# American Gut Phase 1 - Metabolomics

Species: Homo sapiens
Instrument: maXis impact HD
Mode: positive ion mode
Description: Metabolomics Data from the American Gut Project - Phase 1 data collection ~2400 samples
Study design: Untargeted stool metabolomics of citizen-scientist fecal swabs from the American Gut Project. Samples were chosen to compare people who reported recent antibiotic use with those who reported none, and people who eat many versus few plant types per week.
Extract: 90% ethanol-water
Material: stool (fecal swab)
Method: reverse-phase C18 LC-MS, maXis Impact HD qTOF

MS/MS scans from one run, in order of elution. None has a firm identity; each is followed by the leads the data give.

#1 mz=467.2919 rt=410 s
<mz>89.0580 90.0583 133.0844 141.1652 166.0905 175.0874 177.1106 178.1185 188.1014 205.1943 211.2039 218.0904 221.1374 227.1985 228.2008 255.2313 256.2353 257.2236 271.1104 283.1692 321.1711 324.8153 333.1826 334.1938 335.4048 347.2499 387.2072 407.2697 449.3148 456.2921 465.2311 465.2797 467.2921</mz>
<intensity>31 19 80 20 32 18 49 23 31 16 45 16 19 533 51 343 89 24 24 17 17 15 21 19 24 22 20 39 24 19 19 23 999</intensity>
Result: Best ion formula, uncertain: C28H39N2O4+. This scan alone may not settle the call.

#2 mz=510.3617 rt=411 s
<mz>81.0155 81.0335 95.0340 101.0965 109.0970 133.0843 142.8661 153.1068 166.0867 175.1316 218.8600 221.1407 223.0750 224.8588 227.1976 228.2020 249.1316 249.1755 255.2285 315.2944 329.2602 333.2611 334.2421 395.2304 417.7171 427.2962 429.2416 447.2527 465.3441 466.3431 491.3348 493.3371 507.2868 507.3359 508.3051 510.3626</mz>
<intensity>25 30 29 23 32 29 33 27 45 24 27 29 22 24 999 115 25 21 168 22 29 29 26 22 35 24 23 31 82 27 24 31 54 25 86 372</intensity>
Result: Best ion formula, uncertain: C25H52NO9+. This scan alone may not settle the call. Some main peaks are unassigned, so the spectrum may be mixed.

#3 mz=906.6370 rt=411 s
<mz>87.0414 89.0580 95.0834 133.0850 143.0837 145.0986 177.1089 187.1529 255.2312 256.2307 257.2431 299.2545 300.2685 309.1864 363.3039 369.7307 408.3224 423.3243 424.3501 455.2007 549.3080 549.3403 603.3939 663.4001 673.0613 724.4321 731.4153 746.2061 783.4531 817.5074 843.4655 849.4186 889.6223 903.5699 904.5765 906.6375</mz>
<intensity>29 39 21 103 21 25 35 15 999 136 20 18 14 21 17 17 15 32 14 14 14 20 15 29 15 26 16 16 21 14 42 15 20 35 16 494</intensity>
<label>"" "" "" "C6H13O3+" "" "" "" "" "C16H31O2+" "" "" "" "" "" "" "" "" "" "" "" "" "" "" "" "" "" "" "" "" "" "" "" "" "" "" "precursor"</label>
Result: Best ion formula, uncertain: C44H92NO17+. Another ion of the same compound would help confirm this.

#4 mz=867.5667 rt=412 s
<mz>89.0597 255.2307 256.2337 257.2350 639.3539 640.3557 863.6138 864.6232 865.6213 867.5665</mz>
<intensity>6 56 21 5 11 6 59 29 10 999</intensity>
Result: Best ion formula, uncertain: C42H84NaO16+. Another ion of the same compound would help confirm this.

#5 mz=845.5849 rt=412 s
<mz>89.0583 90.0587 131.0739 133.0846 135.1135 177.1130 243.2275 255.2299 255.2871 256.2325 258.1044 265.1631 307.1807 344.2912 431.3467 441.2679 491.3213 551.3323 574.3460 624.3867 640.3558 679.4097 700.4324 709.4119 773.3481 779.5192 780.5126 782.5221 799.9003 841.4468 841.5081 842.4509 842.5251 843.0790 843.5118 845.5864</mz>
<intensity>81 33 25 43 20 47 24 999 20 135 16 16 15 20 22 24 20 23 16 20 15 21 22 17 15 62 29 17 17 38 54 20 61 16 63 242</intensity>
<label>"" "" "" "" "" "" "" "C16H31O2+" "" "" "" "" "" "" "" "" "" "" "" "" "" "" "" "" "" "" "" "" "" "" "" "" "" "" "" "precursor"</label>
Result: Best ion formula, uncertain: C42H85O16+. Another ion of the same compound would help confirm this.

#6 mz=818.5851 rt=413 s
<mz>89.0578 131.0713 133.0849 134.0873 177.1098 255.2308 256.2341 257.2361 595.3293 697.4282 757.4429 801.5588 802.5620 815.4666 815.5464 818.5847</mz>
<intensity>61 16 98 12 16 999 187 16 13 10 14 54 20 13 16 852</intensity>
<label>"" "" "C6H13O3+" "" "" "C16H31O2+" "" "" "" "" "" "C40H81O15+ (NH3 lost)" "" "" "" "precursor"</label>
Result: [M+NH4]+ of C40H80O15; a weak lead is CCCCCCCCCCCCCC(=O)OCCOCCOCCOCCOCCOCCOCCOCCOCCOCCOCCOCCOCCO or something close to it. This scan alone may not settle the call.
Candidates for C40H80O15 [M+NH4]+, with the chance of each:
- CCCCCCCCCCCCCC(=O)OCCOCCOCCOCCOCCOCCOCCOCCOCCOCCOCCOCCOCCO (0.63)
- none of these (0.37)

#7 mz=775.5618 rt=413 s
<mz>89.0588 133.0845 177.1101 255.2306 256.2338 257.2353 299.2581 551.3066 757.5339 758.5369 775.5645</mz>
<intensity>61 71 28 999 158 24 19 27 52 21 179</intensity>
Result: Best ion formula, uncertain: C39H81O14+. The selected precursor is its M+2 isotope peak.

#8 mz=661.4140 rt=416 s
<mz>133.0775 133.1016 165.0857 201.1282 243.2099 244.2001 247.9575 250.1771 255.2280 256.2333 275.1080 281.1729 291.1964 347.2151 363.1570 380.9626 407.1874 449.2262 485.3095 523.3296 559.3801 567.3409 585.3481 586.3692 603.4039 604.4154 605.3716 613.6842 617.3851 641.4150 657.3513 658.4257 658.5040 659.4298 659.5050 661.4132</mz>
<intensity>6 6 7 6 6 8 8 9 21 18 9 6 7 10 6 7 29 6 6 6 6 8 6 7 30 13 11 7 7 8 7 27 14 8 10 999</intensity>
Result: The ion is C32H62NaO12+. This scan alone may not settle the call.

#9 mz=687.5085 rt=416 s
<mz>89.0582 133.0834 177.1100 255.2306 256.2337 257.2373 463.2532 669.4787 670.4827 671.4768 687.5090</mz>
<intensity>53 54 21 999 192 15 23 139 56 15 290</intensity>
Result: Best ion formula, uncertain: C35H73O12+. Class: Organooxygen compounds. The selected precursor is its M+2 isotope peak.

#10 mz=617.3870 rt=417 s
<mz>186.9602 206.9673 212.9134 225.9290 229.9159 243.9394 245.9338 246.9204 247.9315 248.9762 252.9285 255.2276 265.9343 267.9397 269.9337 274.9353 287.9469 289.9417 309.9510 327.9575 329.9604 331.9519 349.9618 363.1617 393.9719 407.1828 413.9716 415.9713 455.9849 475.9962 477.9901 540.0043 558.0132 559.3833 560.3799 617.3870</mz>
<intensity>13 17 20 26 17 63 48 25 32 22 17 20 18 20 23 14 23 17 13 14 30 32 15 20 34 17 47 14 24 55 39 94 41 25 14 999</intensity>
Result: Best ion formula, uncertain: C30H58NaO11+. This scan alone may not settle the call.

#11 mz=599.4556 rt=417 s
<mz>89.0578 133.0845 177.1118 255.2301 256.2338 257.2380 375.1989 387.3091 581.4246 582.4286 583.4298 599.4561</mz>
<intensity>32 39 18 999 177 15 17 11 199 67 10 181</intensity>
<label>"" "" "" "C16H31O2+" "" "" "" "" "C40H55NO2+•" "" "" "precursor"</label>
Result: Best ion formula, uncertain: C40H59N2O2+. This spectrum alone may not be enough to confirm it.
Candidates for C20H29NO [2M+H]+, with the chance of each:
- 2-Undecyl-4(1H)-quinolinone, CCCCCCCCCCCc1cc(=O)c2ccccc2[nH]1 (0.30)
- none of these (0.70)

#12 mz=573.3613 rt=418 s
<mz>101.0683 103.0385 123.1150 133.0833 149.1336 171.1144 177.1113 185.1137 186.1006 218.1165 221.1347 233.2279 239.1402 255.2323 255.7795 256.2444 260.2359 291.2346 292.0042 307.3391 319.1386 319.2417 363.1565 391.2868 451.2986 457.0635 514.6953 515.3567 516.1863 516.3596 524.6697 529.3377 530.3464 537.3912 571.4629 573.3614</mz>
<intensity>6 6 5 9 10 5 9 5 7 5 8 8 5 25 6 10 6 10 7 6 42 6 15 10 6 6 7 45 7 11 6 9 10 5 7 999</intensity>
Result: The ion is C28H54NaO10+. This scan alone may not settle the call.

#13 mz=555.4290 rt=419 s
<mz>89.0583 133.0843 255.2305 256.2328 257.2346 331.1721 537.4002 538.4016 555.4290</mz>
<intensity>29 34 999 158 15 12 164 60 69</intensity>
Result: C29H61O9+; most likely C29H60O9 as [M+H]+. No structure assigned. The selected precursor is its M+2 isotope peak.

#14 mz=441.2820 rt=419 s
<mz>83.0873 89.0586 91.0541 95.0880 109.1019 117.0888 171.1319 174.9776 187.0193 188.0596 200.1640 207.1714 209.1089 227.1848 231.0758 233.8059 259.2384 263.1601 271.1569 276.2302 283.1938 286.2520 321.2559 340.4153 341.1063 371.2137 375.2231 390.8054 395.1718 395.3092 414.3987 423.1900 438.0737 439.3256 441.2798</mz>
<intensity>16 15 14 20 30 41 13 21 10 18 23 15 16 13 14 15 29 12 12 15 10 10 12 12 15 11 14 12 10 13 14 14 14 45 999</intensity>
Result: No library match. No confident formula. Low-mass fragments fit 109.1019 C8H13+, 91.0541 C7H7+, 89.0586 C4H9O2+. Commonly read as 91.0541 (benzyl or tropylium), 89.0586 (polyethylene glycol unit), though other structures fit.

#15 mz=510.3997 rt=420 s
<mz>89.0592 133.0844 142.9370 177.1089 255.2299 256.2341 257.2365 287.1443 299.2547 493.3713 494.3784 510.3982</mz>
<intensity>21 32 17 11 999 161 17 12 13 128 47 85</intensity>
<label>"" "" "" "" "C16H31O2+" "" "" "" "" "C26H53O8+ (NH3 lost)" "" "precursor"</label>
Result: [M+NH4]+ of C26H52O8; a weak lead is CCCCCCCCCCCCCC(=O)OCCOCCOCCOCCOCCOCCO or something close to it. Class: Fatty Acyls.
Candidates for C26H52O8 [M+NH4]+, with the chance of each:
- CCCCCCCCCCCCCC(=O)OCCOCCOCCOCCOCCOCCO (0.60)
- none of these (0.40)

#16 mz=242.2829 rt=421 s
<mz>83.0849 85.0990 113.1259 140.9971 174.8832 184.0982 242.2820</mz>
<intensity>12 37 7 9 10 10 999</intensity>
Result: The ion is C16H36N+. This scan alone may not settle the call.
